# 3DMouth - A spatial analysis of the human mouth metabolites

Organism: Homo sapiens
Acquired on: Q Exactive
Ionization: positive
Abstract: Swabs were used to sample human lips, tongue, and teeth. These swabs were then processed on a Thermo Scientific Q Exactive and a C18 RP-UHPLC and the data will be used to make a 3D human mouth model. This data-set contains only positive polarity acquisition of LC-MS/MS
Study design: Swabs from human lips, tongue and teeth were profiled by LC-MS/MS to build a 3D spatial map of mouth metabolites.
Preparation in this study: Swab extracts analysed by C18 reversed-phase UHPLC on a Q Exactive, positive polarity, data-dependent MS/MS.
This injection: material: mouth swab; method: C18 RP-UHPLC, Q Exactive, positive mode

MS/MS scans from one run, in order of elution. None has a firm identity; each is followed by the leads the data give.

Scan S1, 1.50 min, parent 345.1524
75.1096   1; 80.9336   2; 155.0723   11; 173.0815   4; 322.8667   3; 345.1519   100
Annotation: Ranked ion formulas (unconfirmed): C14H26NaO8+, score 0.09.

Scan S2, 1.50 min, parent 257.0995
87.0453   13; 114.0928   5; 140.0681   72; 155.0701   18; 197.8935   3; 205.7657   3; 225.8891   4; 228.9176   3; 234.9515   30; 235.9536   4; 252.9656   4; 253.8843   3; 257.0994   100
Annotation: Ion formula probably C10H18NaO6+. This ion alone may not settle the call.

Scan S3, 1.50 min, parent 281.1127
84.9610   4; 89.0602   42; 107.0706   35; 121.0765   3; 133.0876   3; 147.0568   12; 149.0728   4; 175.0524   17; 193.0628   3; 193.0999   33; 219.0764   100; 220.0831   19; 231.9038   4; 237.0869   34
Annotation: Ranked ion formulas (unconfirmed): C13H17N2O5+, score 0.30. Low-mass fragments fit 107.0706 C4H11O3+, 89.0602 C4H9O2+. Possible markers: 89.0602 (polyethylene glycol unit).

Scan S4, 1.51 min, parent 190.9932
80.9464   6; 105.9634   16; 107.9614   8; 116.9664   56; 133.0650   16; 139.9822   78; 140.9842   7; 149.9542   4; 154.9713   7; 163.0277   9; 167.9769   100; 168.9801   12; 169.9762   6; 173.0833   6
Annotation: Likely inorganic or metal-containing ion.

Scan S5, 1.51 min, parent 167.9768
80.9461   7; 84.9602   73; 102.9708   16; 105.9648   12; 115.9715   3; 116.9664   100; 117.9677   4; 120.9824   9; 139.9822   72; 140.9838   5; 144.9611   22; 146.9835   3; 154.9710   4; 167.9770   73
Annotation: Likely inorganic or metal-containing ion.

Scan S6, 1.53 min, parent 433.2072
83.0497   8 [C5H7O+]; 111.0443   15 [C6H7O2+]; 127.0754   5 [C7H11O2+]; 129.0546   5 [C6H9O3+]; 155.0701   100; 156.0735   10; 173.0808   20 [C8H13O4+]; 217.1069   15 [C10H17O5+]; 389.1801   8 [C18H29O9+ (loss of C2H4O)]; 433.2065   32 [C20H33O10+ (precursor)]
Annotation: [M+H]+ of C20H32O10; best candidate, uncertain: 1,4,7,14,17,20-hexaoxacyclohexacosane-8,13,21,26-tetrone, O=C1CCCCC(=O)OCCOCCOC(=O)CCCCC(=O)OCCOCCO1. Class: Carboxylic acids and derivatives.
Chance of each structure for C20H32O10 [M+H]+: 1,4,7,14,17,20-hexaoxacyclohexacosane-8,13,21,26-tetrone, O=C1CCCCC(=O)OCCOCCOC(=O)CCCCC(=O)OCCOCCO1, p=0.67 | other, p=0.33

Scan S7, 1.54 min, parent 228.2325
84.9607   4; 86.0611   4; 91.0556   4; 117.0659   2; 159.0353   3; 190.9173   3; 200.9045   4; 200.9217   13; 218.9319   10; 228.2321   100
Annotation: Ion formula probably C14H30NO+. A better scan would help confirm this.

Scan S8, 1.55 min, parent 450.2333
83.0505   5 [C5H7O+]; 111.0444   11 [C6H7O2+]; 129.0564   4; 155.0702   100; 156.0736   8; 173.0806   19 [C8H13O4+]; 217.1070   15 [C10H17O5+]; 389.1805   10 [C18H29O9+ (loss of C2H7NO)]; 433.1500   3; 433.2068   72 [C20H33O10+ (loss of NH3)]; 434.2103   21
Annotation: Likely 1,4,7,14,17,20-hexaoxacyclohexacosane-8,13,21,26-tetrone, O=C1CCCCC(=O)OCCOCCOC(=O)CCCCC(=O)OCCOCCO1 (C20H32O10, [M+NH4]+). Class: Carboxylic acids and derivatives.
Chance of each structure for C20H32O10 [M+NH4]+: 1,4,7,14,17,20-hexaoxacyclohexacosane-8,13,21,26-tetrone, O=C1CCCCC(=O)OCCOCCOC(=O)CCCCC(=O)OCCOCCO1, p=0.74 | other, p=0.26
